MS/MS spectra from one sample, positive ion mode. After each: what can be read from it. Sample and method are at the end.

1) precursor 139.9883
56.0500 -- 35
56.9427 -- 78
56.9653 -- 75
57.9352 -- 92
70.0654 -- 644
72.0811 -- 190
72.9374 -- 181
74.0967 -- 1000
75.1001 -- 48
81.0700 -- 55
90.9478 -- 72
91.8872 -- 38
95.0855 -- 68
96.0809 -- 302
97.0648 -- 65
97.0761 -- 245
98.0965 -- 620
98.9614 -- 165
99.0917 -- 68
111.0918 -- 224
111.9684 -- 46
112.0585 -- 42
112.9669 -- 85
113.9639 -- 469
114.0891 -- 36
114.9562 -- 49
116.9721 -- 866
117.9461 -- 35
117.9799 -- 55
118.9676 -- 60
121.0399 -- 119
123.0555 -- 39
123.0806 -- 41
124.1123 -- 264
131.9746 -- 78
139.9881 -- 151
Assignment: Reads as inorganic or metal-containing ion. Estimated probability 0.80. Eluted at 345 s.

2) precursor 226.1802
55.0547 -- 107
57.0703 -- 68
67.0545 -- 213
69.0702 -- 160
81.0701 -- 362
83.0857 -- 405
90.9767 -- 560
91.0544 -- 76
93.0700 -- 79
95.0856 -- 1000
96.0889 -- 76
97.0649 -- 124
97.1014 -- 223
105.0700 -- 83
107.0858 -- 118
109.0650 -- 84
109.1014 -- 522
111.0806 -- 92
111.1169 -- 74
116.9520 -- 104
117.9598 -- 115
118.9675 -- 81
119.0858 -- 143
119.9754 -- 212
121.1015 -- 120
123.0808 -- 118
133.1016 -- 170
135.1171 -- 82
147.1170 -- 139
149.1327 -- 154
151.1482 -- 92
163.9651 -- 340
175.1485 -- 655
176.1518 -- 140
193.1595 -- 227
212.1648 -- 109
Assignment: Best ion formula, uncertain: C13H24NO2+. Estimated probability 0.85. Eluted at 342 s.
Peak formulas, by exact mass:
- m/z 212.1648 C12H22NO2+
- m/z 151.1482 C11H19+
- m/z 149.1327 C11H17+
- m/z 147.1170 C11H15+
- m/z 135.1171 C10H15+
- m/z 133.1016 C10H13+
- m/z 123.0808 C8H11O+
- m/z 121.1015 C9H13+
- m/z 119.0858 C9H11+
- m/z 111.1169 C8H15+
- m/z 111.0806 C7H11O+
- m/z 109.1014 C8H13+
- m/z 109.0650 C7H9O+
- m/z 107.0858 C8H11+
- m/z 105.0700 C8H9+
- m/z 97.1014 C7H13+
- m/z 97.0649 C6H9O+
- m/z 95.0856 C7H11+
- m/z 93.0700 C7H9+
- m/z 91.0544 C7H7+
- m/z 83.0857 C6H11+
- m/z 81.0701 C6H9+
- m/z 69.0702 C5H9+
- m/z 67.0545 C5H7+
- m/z 57.0703 C4H9+
- m/z 55.0547 C4H7+

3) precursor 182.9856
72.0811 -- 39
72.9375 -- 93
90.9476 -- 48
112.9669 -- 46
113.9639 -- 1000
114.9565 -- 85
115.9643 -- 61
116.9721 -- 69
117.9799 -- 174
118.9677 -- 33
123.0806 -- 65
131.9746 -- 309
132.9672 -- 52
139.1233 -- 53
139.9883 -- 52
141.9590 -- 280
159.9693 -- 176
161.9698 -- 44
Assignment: Reads as inorganic or metal-containing ion. Estimated probability 0.80. Eluted at 342 s.

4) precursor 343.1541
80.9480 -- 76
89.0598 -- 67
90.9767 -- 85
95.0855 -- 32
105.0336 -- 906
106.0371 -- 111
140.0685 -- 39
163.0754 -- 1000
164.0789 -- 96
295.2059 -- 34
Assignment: Ion C20H23O5+, likely [M+H]+ of C20H22O5; structure open. This scan alone may not settle the call. Estimated probability 0.81. Eluted at 338 s.
Candidates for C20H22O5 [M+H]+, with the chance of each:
- Di(propylene glycol) dibenzoate, CC(COCC(C)OC(=O)c1ccccc1)OC(=O)c1ccccc1 (0.25)
- 2-(2-benzoyloxypropoxy)propyl benzoate, CC(COC(=O)c1ccccc1)OCC(C)OC(=O)c1ccccc1 (0.17)
- 3-(3-benzoyloxypropoxy)propyl benzoate, O=C(OCCCOCCCOC(=O)c1ccccc1)c1ccccc1 (0.07)
- none of these (0.51)
Peak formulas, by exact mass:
- m/z 163.0754 C10H11O2+
- m/z 105.0336 C7H5O+

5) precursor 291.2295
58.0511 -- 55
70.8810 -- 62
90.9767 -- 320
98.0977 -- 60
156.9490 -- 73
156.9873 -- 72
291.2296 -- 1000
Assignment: Best ion formula, uncertain: C17H32NaO2+. This ion alone may not settle the call. Eluted at 341 s.

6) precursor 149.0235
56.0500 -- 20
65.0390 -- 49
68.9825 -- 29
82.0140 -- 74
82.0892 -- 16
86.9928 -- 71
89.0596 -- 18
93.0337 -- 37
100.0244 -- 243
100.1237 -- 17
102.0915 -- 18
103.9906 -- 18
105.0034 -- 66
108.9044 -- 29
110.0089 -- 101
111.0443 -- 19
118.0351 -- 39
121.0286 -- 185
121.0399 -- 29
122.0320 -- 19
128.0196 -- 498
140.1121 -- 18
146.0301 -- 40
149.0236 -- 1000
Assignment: The ion is C8H5O3+. Eluted at 345 s.

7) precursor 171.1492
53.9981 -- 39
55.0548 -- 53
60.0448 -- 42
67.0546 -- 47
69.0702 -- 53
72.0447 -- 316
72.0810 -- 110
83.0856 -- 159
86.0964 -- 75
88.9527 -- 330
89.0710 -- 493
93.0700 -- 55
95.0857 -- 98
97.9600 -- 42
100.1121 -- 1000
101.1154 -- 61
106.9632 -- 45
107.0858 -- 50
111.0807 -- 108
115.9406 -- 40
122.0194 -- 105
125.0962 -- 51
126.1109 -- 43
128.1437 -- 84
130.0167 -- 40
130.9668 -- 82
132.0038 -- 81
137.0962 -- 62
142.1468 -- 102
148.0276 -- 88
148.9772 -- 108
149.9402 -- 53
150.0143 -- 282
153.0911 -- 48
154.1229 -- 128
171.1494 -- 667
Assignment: Ion C9H19N2O+, likely [M+H]+ of C9H18N2O; structure open. Estimated probability 0.83. Eluted at 338 s.
Peak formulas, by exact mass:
- m/z 171.1494 precursor
- m/z 154.1229 C9H16NO+
- m/z 128.1437 C8H18N+
- m/z 125.0962 C8H13O+
- m/z 111.0807 C7H11O+
- m/z 107.0858 C8H11+
- m/z 100.1121 C6H14N+
- m/z 95.0857 C7H11+
- m/z 93.0700 C7H9+
- m/z 89.0710 C3H9N2O+
- m/z 86.0964 C5H12N+
- m/z 83.0856 C6H11+
- m/z 72.0810 C4H10N+
- m/z 72.0447 C3H6NO+
- m/z 69.0702 C5H9+
- m/z 67.0546 C5H7+
- m/z 60.0448 C2H6NO+
- m/z 55.0548 C4H7+

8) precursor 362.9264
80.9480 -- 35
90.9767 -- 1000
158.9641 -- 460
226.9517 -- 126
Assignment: Probably not a sample metabolite as such: salt cluster ion, C5H5O10Na6+. Estimated probability 0.94. Eluted at 337 s.

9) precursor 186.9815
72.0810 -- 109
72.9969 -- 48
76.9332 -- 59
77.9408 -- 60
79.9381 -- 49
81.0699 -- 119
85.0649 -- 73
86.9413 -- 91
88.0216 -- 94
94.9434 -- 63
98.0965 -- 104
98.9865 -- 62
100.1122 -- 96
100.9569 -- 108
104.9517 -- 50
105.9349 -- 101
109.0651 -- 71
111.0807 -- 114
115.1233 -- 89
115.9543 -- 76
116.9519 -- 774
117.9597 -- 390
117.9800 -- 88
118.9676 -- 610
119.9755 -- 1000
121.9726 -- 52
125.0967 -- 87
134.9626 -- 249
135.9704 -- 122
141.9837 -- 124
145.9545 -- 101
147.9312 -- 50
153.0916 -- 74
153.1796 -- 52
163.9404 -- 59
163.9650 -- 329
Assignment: Reads as inorganic or metal-containing ion. Estimated probability 0.80. Eluted at 343 s.

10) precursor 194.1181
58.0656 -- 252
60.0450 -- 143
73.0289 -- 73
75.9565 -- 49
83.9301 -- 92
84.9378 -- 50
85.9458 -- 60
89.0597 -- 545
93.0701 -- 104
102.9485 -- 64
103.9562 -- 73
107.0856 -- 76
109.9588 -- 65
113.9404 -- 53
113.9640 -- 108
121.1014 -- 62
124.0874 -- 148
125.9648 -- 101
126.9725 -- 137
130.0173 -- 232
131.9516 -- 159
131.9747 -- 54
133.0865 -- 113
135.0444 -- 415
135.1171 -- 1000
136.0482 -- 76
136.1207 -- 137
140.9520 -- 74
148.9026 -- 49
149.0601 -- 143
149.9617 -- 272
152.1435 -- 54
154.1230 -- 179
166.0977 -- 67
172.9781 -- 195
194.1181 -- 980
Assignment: Best ion formula, uncertain: C11H16NO2+. This scan alone may not settle the call. Estimated probability 0.76. Eluted at 343 s.
Candidates, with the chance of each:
- (3-carboxyphenyl)methyl-trimethylazanium, C[N+](C)(C)Cc1cccc(C(=O)O)c1 as [M]+ (0.24)
- (4-carboxyphenyl)methyl-trimethylazanium, C[N+](C)(C)Cc1ccc(C(=O)O)cc1 as [M]+ (0.13)
- 1,3-Benzodioxolylbutanamine, CCC(N)Cc1ccc2c(c1)OCO2 as [M+H]+ (0.05)
- none of these (0.58)
Peak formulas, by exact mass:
- m/z 194.1181 precursor
- m/z 149.0601 C9H9O2+
- m/z 135.1171 C10H15+
- m/z 135.0444 C8H7O2+
- m/z 121.1014 C9H13+
- m/z 107.0856 C8H11+
- m/z 93.0701 C7H9+
- m/z 73.0289 C3H5O2+
- m/z 60.0450 C2H6NO+
- m/z 58.0656 C3H8N+

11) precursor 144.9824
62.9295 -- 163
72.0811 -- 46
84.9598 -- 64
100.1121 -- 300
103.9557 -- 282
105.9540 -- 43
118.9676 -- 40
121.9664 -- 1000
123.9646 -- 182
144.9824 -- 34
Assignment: Reads as inorganic or metal-containing ion. Estimated probability 0.80. Eluted at 341 s.

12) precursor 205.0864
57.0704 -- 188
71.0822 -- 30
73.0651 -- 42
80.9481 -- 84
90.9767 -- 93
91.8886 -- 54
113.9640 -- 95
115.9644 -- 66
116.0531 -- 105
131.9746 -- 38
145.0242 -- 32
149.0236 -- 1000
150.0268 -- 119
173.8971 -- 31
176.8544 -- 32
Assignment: Best ion formula, uncertain: C12H13O3+. Estimated probability 0.79. Eluted at 346 s.
Candidates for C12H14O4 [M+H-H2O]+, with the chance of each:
- Diethyl phthalate, CCOC(=O)c1ccccc1C(=O)OCC (0.21)
- Monobutyl phthalate, CCCCOC(=O)c1ccccc1C(=O)O (0.06)
- none of these (0.73)
Peak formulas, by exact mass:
- m/z 149.0236 C8H5O3+
- m/z 73.0651 C4H9O+
- m/z 57.0704 C4H9+

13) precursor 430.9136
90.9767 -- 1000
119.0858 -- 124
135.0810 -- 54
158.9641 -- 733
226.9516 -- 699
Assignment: Probably not a sample metabolite as such: salt cluster ion, C6H6O12Na7+. Estimated probability 0.84. Eluted at 338 s.

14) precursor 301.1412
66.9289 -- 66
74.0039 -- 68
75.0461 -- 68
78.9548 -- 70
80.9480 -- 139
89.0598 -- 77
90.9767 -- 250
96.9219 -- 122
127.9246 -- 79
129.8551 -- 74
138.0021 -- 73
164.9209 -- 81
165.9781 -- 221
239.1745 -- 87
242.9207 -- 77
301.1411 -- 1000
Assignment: Best ion formula, uncertain: C16H22NaO4+. This scan alone may not settle the call. Eluted at 348 s.

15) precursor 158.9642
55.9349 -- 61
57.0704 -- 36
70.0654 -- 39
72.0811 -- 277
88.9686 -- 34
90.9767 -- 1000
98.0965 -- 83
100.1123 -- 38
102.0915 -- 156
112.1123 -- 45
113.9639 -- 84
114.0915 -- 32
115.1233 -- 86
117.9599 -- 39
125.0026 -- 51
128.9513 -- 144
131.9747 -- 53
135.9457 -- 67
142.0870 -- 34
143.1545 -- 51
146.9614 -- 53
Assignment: No annotation. Eluted at 346 s.

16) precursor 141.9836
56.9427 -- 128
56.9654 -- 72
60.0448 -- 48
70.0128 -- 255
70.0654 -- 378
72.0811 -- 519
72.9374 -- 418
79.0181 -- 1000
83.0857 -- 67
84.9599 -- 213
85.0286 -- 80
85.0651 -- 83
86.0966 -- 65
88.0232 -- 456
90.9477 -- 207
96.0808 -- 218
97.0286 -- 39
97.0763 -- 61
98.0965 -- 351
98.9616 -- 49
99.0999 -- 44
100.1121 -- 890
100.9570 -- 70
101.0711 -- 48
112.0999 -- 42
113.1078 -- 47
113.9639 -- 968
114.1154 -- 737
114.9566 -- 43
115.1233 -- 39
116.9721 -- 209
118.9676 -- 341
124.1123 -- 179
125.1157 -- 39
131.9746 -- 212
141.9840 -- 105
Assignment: Fragments with one fitting formula: 79.0181 C5H3O+. Eluted at 339 s.

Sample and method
This injection: a blank or control run
MassIVE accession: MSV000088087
